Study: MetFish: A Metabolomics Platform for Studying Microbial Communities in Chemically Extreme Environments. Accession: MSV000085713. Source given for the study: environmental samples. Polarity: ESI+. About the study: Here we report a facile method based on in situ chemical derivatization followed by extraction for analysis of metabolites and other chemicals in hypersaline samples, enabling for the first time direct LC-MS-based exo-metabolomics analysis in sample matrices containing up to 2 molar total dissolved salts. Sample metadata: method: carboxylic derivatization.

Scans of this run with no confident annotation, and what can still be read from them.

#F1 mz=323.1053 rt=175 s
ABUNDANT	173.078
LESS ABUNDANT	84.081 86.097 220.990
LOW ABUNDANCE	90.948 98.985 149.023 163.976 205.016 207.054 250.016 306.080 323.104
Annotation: Ion formula probably C15H19N2O4S+. A better scan would help confirm this. Much of the strong signal is not assigned to this ion.

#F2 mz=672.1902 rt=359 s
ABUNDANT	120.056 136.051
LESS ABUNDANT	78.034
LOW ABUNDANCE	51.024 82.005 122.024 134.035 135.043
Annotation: Low-mass fragments fit 120.056 C6H6N3+, 78.034 C5H4N+.

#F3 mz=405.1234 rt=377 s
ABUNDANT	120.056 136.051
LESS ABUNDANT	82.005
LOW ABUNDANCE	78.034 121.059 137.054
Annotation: Low-mass fragments fit 120.056 C6H6N3+, 78.034 C5H4N+.
